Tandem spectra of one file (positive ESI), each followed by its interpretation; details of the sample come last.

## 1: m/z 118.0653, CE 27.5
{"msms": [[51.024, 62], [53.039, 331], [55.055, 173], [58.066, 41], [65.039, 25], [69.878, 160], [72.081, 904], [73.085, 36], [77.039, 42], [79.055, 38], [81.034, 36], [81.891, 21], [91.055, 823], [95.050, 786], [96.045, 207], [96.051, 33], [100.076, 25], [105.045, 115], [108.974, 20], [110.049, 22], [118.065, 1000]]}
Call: Ion formula probably C8H8N+.

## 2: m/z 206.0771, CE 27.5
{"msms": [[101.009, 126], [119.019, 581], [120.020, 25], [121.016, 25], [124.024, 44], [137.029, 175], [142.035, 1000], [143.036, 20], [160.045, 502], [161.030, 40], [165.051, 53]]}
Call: Reads as magnesium adduct ion (MgC8H12N3O2+). (p = 0.63).

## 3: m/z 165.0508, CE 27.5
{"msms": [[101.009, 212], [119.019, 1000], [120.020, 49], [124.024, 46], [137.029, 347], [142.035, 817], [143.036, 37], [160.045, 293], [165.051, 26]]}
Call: Reads as magnesium adduct ion (MgC6H9N2O2+). (p = 0.76).

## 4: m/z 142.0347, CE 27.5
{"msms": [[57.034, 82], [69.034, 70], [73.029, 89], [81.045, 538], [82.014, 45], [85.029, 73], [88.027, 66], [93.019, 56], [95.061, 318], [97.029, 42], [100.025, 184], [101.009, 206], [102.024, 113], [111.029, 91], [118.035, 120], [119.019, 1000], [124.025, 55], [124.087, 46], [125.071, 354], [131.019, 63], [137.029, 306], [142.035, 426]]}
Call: Reads as magnesium adduct ion (MgC4H8NO3+). (p = 0.57).

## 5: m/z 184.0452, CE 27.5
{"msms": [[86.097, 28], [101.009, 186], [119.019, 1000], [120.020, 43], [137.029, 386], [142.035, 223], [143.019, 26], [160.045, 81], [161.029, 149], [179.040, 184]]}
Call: Reads as magnesium adduct ion (MgC6H10NO4+). (p = 0.63).

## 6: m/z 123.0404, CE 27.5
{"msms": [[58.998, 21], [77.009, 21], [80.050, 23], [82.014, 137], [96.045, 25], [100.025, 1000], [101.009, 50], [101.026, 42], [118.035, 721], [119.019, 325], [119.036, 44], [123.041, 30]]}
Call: Reads as magnesium adduct ion (MgC4H7N2O+). (p = 0.82).

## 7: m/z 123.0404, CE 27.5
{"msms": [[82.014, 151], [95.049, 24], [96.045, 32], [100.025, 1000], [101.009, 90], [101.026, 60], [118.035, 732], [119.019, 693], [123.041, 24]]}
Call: Reads as magnesium adduct ion (MgC4H7N2O+). (p = 0.82).

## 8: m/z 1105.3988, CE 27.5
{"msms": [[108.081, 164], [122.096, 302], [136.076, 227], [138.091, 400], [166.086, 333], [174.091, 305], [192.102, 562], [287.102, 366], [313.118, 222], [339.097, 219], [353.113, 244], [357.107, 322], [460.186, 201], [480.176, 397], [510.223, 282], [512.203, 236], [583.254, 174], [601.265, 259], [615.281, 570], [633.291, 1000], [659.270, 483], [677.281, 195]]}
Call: Small ions: 122.096 C8H12N+, 108.081 C7H10N+. No formula scored well. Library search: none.

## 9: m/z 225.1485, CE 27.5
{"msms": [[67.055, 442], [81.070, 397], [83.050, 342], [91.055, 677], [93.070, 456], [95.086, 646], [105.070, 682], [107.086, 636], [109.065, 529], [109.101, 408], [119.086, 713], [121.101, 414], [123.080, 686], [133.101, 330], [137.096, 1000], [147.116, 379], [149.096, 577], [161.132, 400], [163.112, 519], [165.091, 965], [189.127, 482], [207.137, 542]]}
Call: Neutral losses: 2 H2O to 189.127, CH2O2 + H2O to 161.132. Small ions: 161.132 C12H17+, 147.116 C11H15+, 133.101 C10H13+, 121.101 C9H13+, 119.086 C9H11+, 109.101 C8H13+, 109.065 C7H9O+, 107.086 C8H11+, 105.070 C8H9+, 95.086 C7H11+, 93.070 C7H9+, 91.055 C7H7+, 83.050 C5H7O+, 81.070 C6H9+, 67.055 C5H7+. No formula scored well. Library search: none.

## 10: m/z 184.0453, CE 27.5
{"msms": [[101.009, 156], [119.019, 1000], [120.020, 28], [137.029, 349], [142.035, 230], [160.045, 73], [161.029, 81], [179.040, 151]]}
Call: Reads as magnesium adduct ion (MgC6H10NO4+). (p = 0.63).

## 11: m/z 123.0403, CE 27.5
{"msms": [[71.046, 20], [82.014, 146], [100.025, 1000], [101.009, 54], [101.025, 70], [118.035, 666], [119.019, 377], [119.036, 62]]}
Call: Reads as magnesium adduct ion (MgC4H7N2O+). (p = 0.82).

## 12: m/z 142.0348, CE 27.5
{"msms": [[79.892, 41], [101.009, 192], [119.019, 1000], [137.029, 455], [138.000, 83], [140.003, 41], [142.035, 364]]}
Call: Reads as magnesium adduct ion (MgC4H8NO3+). (p = 0.95).

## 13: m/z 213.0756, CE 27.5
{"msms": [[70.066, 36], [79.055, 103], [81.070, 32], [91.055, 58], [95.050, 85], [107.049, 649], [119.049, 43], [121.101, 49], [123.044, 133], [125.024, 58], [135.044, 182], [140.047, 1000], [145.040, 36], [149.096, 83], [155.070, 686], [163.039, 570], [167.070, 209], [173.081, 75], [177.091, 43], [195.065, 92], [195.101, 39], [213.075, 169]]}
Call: [M+H]+ of C10H12O5, probably Danielone, COc1cc(C(=O)CO)cc(OC)c1O. Likely class: Organooxygen compounds. (p = 0.74).
Candidates for C10H12O5 [M+H]+, with the chance of each: Danielone, COc1cc(C(=O)CO)cc(OC)c1O: 74%; not listed: 26%
Annotated peaks: 79.055 C6H7+ (loss of C4H6O5); 91.055 C7H7+ (loss of C3H6O5); 95.050 C6H7O+ (loss of C4H6O4); 107.049 C7H7O+ (loss of C3H6O4); 119.049 C8H7O+ (loss of C2H6O4); 123.044 C7H7O2+ (loss of C3H6O3); 125.024 C6H5O3+ (loss of C4H8O2); 135.044 C8H7O2+ methylenedioxybenzyl or methoxybenzoyl; 140.047 C7H8O3+•; 155.070 C8H11O3+ from *c1cc(OC)c(O)c(OC)c1; 163.039 C9H7O3+ (loss of CH6O2); 167.070 C9H11O3+ (loss of CH2O2); 195.065 C10H11O4+ (loss of H2O); 213.075 C10H13O5+ precursor

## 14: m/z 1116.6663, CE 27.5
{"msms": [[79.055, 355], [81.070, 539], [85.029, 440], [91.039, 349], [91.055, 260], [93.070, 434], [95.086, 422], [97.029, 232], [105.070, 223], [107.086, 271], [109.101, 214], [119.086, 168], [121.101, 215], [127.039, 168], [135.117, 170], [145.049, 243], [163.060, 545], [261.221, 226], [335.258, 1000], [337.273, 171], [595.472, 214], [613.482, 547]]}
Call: Small ions: 135.117 C10H15+, 121.101 C9H13+, 119.086 C9H11+, 109.101 C8H13+, 107.086 C8H11+, 105.070 C8H9+, 97.029 C5H5O2+, 95.086 C7H11+, 93.070 C7H9+, 91.055 C7H7+, 91.039 C3H7O3+, 85.029 C4H5O2+, 81.070 C6H9+, 79.055 C6H7+. No formula scored well. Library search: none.

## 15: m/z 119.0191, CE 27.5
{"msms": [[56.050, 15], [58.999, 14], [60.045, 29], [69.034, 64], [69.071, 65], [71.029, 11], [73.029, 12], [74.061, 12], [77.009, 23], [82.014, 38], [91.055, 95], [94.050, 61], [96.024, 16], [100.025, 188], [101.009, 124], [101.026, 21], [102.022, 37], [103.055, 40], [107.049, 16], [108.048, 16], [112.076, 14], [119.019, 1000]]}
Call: Reads as magnesium adduct ion (MgC2H7O4+). (p = 0.61).

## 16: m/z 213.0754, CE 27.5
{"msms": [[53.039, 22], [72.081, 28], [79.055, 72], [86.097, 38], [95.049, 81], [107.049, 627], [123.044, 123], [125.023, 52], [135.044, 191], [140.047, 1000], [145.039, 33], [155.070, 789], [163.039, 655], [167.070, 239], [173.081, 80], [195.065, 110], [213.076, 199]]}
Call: [M+H]+ of C10H12O5, probably Danielone, COc1cc(C(=O)CO)cc(OC)c1O. Likely class: Organooxygen compounds. (p = 0.75).
Candidates for C10H12O5 [M+H]+, with the chance of each: Danielone, COc1cc(C(=O)CO)cc(OC)c1O: 75%; not listed: 25%
Annotated peaks: 79.055 C6H7+ (loss of C4H6O5); 95.049 C6H7O+ (loss of C4H6O4); 107.049 C7H7O+ (loss of C3H6O4); 123.044 C7H7O2+ (loss of C3H6O3); 125.023 C6H5O3+ (loss of C4H8O2); 135.044 C8H7O2+ methylenedioxybenzyl or methoxybenzoyl; 140.047 C7H8O3+•; 155.070 C8H11O3+ from *c1cc(OC)c(O)c(OC)c1; 163.039 C9H7O3+ (loss of CH6O2); 167.070 C9H11O3+ (loss of CH2O2); 195.065 C10H11O4+ (loss of H2O); 213.076 C10H13O5+ precursor

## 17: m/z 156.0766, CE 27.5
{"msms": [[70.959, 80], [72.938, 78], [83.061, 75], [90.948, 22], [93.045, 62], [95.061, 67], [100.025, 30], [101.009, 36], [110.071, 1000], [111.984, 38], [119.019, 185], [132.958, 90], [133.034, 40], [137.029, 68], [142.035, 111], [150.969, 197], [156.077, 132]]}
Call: Tentatively histidine, NC(Cc1c[nH]cn1)C(=O)O (C6H9N3O2, [M+H]+). Likely class: Carboxylic acids and derivatives. (p = 0.55).
Candidates for C6H9N3O2 [M+H]+, with the chance of each: histidine, NC(Cc1c[nH]cn1)C(=O)O: 55%; [2-amino-2-(1H-imidazol-5-yl)ethyl] formate, NC(COC=O)c1cnc[nH]1: 7%; not listed: 38%
Annotated peaks: 83.061 C4H7N2+ (loss of C2H3NO2); 93.045 C5H5N2+ (loss of CH5NO2); 95.061 C5H7N2+ (loss of CH3NO2); 110.071 C5H8N3+ (loss of CH2O2); 156.077 C6H10N3O2+ precursor

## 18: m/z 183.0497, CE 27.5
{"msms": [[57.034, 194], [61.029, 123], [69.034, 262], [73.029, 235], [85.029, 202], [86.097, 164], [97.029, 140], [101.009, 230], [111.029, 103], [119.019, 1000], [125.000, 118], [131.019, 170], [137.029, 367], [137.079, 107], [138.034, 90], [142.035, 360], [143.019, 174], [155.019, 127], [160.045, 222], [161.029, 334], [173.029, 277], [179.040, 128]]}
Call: Neutral losses: C2H4 to 155.019. Small ions: 97.029 C5H5O2+, 85.029 C4H5O2+, 73.029 C3H5O2+, 69.034 C4H5O+, 61.029 C2H5O2+, 57.034 C3H5O+. No formula scored well. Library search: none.

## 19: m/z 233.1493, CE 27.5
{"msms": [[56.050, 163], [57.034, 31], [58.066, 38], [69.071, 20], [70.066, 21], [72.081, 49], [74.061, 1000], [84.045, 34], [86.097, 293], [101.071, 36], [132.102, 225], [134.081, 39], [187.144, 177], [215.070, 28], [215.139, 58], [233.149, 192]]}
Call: Likely formula C10H20N2O4 ([M+H]+, ion C10H21N2O4+). Likely class: Carboxylic acids and derivatives. (p = 0.99).
Candidates for C10H20N2O4 [M+H]+, with the chance of each: Threonylleucine, CC(C)CC(NC(=O)C(N)C(C)O)C(=O)O: 30%; Thr-Ile, CCC(C)C(NC(=O)C(N)C(C)O)C(=O)O: 10%; not listed: 60%
Annotated peaks: 56.050 C3H6N+ (loss of C7H15NO4); 72.081 C4H10N+ (loss of C6H11NO4); 74.061 C3H8NO+ (loss of C7H13NO3); 86.097 C5H12N+ (loss of C5H9NO4); 132.102 C6H14NO2+ (loss of C4H7NO2); 187.144 C9H19N2O2+ (loss of CH2O2); 215.139 C10H19N2O3+ (loss of H2O); 233.149 C10H21N2O4+ precursor

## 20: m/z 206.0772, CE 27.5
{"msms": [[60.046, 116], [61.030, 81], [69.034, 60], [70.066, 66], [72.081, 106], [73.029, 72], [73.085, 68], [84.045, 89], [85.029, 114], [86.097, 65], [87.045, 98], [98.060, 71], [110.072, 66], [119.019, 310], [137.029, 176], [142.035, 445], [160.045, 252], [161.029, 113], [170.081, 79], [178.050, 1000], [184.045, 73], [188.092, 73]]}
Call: Small ions: 98.060 C5H8NO+, 73.029 C3H5O2+. No formula scored well. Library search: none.

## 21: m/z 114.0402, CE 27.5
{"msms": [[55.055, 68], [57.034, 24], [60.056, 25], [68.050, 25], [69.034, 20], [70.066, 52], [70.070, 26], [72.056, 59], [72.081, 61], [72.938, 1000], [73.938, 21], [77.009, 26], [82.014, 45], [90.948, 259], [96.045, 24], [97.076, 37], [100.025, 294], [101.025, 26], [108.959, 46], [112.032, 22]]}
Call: Reads as magnesium adduct ion (MgC3H8NO2+). (p = 0.66).

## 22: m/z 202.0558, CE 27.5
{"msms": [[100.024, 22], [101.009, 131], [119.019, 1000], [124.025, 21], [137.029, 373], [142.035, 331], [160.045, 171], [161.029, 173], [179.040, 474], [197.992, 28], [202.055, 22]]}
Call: Neutral losses: C2H2O to 160.045, C2H4O2 to 142.035. No formula scored well. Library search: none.

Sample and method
Species named by the depositors: Carica papaya
Mass spectrometer: Q Exactive
Dataset: Reference metabolome of Carica papaya, several tissues, redundant spectra removed
